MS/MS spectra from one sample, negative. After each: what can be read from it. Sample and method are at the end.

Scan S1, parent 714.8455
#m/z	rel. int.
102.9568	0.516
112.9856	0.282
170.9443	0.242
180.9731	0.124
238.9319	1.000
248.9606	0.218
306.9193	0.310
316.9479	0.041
Probably not a sample metabolite as such: salt cluster ion, C10H10O20ClNa10-. Estimated probability 0.77. Elutes at 977 s. Energy setting: 30.

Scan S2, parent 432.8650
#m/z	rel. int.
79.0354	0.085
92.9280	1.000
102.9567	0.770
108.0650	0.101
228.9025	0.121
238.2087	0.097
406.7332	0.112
Likely inorganic or metal-containing ion. Estimated probability 0.80. Elutes at 810 s. Energy setting: 30.

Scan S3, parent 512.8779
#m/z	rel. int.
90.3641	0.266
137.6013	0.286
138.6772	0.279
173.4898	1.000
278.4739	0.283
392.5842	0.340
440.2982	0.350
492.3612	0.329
Likely inorganic or metal-containing ion. A better scan would help confirm this. Estimated probability 0.78. Elutes at 859 s. Energy setting: 30.

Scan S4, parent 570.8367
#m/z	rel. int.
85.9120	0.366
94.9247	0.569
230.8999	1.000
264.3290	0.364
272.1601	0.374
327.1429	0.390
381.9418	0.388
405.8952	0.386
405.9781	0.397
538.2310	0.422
Likely inorganic or metal-containing ion. Estimated probability 0.65. Elutes at 856 s. Energy setting: 30.

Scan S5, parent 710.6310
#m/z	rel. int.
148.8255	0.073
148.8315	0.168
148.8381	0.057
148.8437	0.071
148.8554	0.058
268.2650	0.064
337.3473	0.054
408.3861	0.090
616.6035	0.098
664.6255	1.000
Ion formula C43H84NO6-; adduct and structure open. A better scan would help confirm this. Estimated probability 0.97. Elutes at 801 s. Energy setting: 30.
Annotated peaks: 664.6255 C42H82NO4- (CH2O2 lost); 616.6035 C41H78NO2- (C2H6O4 lost); 408.3861 C26H50NO2-; 337.3473 C23H45O-; 268.2650 C17H34NO-

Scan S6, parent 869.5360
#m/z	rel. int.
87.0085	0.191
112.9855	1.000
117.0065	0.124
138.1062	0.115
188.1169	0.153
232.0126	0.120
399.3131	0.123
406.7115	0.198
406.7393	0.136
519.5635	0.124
Ion formula probably C46H79NO12P-. The selected precursor is its M+1 isotope peak. Elutes at 632 s. Energy setting: 30.

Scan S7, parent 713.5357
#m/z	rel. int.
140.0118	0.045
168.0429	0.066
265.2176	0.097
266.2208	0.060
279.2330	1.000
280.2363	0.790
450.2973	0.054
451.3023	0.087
Ion formula probably C40H75NO7P-. Elutes at 702 s. Energy setting: 30.

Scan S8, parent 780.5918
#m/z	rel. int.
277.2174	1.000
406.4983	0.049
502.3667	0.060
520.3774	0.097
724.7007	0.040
Probably PE O-40:4, C45H84NO7P, as [M-H]-. Estimated probability 0.75. Elutes at 764 s. Energy setting: 30.
Annotated peaks: 520.3774 C27H55NO6P-; 502.3667 C27H53NO5P-; 277.2174 C18H29O2-

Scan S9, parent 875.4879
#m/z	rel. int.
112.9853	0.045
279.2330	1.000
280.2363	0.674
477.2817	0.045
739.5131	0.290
Ion formula probably C44H77O13P2-. Estimated probability 0.61. Elutes at 623 s. Energy setting: 30.
Annotated peaks: 279.2330 C18H31O2-
Chance of each structure for C44H78O13P2 [M-H]-: PGP(18:2n6/20:3n9), CCCCCC=CCC=CCCCCCCCC(=O)OCC(COP(=O)(O)OCC(O)COP(=O)(O)O)OC(=O)CCCC=CCC=CCC=CCCCCCCCC: 16%; CCCCCC=CCC=CCC=CCCCCCCC(=O)OC(COC(=O)CCCCCCCC=CCC=CCCCCC)COP(=O)(O)OCC(O)COP(=O)(O)O: 11%; CCC=CCC=CCC=CCCCCCCCCCC(=O)OC(COC(=O)CCCCCCCC=CCC=CCCCCC)COP(=O)(O)OCC(O)COP(=O)(O)O: 6%; CCCCCC=CCC=CCC=CCC=CCCCCCC(=O)OC(COC(=O)CCCCCCCC=CCCCCCC)COP(=O)(O)OCC(O)COP(=O)(O)O: 4%; other: 63%

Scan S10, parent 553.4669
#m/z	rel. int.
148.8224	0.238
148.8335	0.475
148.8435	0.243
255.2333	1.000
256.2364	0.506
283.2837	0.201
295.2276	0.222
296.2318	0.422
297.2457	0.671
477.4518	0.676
Ion formula probably C33H62NO5-. The selected precursor is its M+1 isotope peak. Elutes at 624 s. Energy setting: 30.

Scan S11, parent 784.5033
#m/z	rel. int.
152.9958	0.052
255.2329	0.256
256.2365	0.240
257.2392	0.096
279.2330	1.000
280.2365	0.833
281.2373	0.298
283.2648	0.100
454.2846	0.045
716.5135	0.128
A weak lead: PE O-38:6, C43H76NO7P, [M+Cl]-. This ion alone may not settle the call. Estimated probability 0.57. Elutes at 655 s. Energy setting: 30.
Annotated peaks: 454.2846 C22H46ClNO4P-; 283.2648 C18H35O2-; 279.2330 C18H31O2-; 255.2329 C16H31O2-

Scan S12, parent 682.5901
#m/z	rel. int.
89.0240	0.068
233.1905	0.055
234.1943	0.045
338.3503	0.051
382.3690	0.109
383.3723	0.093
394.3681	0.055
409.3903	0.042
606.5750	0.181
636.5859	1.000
Ion formula C41H78NO6-; adduct and structure open. The selected precursor is its M+2 isotope peak. Elutes at 762 s. Energy setting: 30.

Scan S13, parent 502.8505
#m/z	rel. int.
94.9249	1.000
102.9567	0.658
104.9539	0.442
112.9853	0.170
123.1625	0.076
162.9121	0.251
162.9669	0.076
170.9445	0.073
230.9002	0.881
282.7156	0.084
Likely inorganic or metal-containing ion. Estimated probability 0.80. Elutes at 955 s. Energy setting: 30.

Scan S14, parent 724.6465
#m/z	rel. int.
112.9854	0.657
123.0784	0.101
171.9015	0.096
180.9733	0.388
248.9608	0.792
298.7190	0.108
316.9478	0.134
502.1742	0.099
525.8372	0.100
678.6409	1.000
Ion formula probably C44H86NO6-. Much of the strong signal is not assigned to this ion. The spectrum may be mixed. Elutes at 815 s. Energy setting: 30.

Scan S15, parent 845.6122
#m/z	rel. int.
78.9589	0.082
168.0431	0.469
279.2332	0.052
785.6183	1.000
Ion formula C46H87NO10P-; adduct and structure open. The selected precursor is its M+1 isotope peak. The spectrum may be mixed. Elutes at 766 s. Energy setting: 30.

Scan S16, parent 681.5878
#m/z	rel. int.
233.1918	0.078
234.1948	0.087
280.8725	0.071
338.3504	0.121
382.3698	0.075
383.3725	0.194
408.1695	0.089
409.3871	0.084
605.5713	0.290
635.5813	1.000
Ion formula C41H78NO6-; adduct and structure open. The selected precursor is its M+1 isotope peak. Elutes at 780 s. Energy setting: 30.

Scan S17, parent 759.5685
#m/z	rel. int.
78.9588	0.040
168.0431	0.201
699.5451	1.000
Probably SM 35:2;O2, C40H79N2O6P, as [M+HCOO]-. Estimated probability 0.84. Elutes at 669 s. Energy setting: 30.
Annotated peaks: 699.5451 C39H76N2O6P- (C2H4O2 lost); 168.0431 C4H11NO4P-; 78.9588 O3P-

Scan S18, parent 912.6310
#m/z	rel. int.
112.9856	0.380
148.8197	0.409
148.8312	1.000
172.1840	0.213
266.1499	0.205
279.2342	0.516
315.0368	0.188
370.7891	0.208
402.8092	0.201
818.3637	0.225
Ion formula probably C48H92NNaO11P-. This ion alone may not settle the call. Much of the strong signal is not assigned to this ion. Elutes at 837 s. Energy setting: 30.

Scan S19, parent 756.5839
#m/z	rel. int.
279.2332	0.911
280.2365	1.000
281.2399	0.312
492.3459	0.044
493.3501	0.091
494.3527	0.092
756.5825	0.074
Ion formula C43H81NO7P-; adduct and structure open. The selected precursor is its M+2 isotope peak. Elutes at 750 s. Energy setting: 30.

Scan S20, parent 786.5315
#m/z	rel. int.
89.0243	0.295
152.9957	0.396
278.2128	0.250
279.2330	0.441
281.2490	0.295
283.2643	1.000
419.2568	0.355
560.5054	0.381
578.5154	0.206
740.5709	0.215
Ion formula C42H77NO10P-; adduct and structure open. Class: Glycerophospholipids. A better scan would help confirm this. Estimated probability 0.96. The spectrum may be mixed. Elutes at 658 s. Energy setting: 30.
Annotated peaks: 578.5154 C36H68NO4-; 560.5054 C36H66NO3-; 283.2643 C18H35O2-; 281.2490 C18H33O2-; 279.2330 C18H31O2-; 278.2128 C17H28NO2-; 152.9957 C3H6O5P-; 89.0243 C3H5O3-

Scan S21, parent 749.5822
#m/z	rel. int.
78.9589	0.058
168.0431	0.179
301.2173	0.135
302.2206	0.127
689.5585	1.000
Ion C40H82N2O8P-, likely [M+HCOO]- of C39H81N2O6P; structure open. Class: Sphingolipids. Estimated probability 0.89. The spectrum may be mixed. Elutes at 684 s. Energy setting: 30.
Annotated peaks: 689.5585 C38H78N2O6P- (C2H4O2 lost); 301.2173 C20H29O2-; 168.0431 C4H11NO4P-; 78.9589 O3P-

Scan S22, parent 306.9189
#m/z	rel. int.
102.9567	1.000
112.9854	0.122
Likely inorganic or metal-containing ion. Estimated probability 0.65. Elutes at 856 s. Energy setting: 30.

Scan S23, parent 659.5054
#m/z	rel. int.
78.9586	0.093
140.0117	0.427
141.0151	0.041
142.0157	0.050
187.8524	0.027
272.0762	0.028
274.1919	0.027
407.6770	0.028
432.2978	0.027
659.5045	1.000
A weak lead: PE-Cer 34:2;O2, C36H71N2O6P, [M-H]-. The selected precursor is its M+2 isotope peak. Estimated probability 0.62. Elutes at 623 s. Energy setting: 30.

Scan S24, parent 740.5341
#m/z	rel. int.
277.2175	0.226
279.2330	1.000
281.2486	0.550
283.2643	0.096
Tentative formulas, best first: C41H74NO10- (score 0.52, explains 100%). If C41H74NO10-: assigned ions: 283.2643 C18H35O2-, 281.2486 C18H33O2-, 279.2330 C18H31O2-, 277.2175 C18H29O2-. Elutes at 696 s. Energy setting: 30.

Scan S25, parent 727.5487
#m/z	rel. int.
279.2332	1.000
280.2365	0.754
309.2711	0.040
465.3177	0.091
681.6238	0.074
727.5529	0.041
A weak lead: PE O-36:3, C41H78NO7P, [M-H]-. The selected precursor is its M+1 isotope peak. Estimated probability 0.53. Elutes at 767 s. Energy setting: 30.

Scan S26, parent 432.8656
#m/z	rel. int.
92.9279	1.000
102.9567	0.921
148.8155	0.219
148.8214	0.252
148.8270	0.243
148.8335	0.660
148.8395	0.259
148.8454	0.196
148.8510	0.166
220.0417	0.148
Likely inorganic or metal-containing ion. Estimated probability 0.80. Elutes at 937 s. Energy setting: 30.

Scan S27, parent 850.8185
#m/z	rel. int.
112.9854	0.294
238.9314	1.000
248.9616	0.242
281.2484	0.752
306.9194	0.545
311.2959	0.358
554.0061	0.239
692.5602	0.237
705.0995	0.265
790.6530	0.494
Probably not a sample metabolite as such: salt cluster ion, C12H12O24ClNa12-. Estimated probability 0.69. Elutes at 822 s. Energy setting: 30.

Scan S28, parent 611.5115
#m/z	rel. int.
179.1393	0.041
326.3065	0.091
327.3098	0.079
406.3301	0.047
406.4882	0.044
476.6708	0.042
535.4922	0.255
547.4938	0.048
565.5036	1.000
Ion formula probably C36H68NO6-. The selected precursor is its M+1 isotope peak. Elutes at 673 s. Energy setting: 30.

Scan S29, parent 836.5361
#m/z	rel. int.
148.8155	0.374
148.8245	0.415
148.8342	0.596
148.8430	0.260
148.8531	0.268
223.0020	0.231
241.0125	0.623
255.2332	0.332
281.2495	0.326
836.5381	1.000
Ion formula probably C43H80O13P-. The selected precursor is its M+1 isotope peak. Elutes at 640 s. Energy setting: 30.

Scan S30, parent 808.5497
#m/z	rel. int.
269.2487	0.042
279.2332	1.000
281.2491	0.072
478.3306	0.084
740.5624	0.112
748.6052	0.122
Ion formula probably C43H80NNaO9P-. Elutes at 737 s. Energy setting: 30.
Annotated peaks: 281.2491 C18H33O2-; 279.2332 C18H31O2-; 269.2487 C17H33O2-

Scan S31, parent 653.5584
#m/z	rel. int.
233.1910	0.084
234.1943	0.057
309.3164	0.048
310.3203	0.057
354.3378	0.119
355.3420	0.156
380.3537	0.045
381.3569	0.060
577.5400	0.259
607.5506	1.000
Ion formula C39H74NO6-; adduct and structure open. The selected precursor is its M+1 isotope peak. Elutes at 726 s. Energy setting: 30.

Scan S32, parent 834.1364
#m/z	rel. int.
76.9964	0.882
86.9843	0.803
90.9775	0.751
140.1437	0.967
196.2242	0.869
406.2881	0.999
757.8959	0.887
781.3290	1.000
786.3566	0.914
Ion formula probably C25H39N7O17P3S-. Much of the strong signal is not assigned to this ion. Elutes at 625 s. Energy setting: 30.

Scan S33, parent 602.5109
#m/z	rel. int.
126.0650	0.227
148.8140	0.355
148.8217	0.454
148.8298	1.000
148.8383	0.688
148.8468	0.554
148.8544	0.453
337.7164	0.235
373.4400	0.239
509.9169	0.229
Likely inorganic or metal-containing ion. Estimated probability 0.65. Elutes at 740 s. Energy setting: 30.

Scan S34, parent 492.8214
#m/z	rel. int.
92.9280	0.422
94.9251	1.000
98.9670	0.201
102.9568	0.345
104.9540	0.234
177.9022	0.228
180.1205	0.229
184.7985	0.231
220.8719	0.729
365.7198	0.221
Likely inorganic or metal-containing ion. Estimated probability 0.65. Elutes at 951 s. Energy setting: 30.

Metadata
Organism: Helicoverpa armigera
Instrument: Thermo Fusion Tribrid Orbitrap
Sample: medium: artificial diet; treatment: artificial diet with rCanPI-7 protease inhibitor; material: whole larvae; method: negative mode; time: late response (48 h); chromatography: Reversed phase; ACQUITY UPLC HSS T3 (100 x 2.1mm,1.8um)
Data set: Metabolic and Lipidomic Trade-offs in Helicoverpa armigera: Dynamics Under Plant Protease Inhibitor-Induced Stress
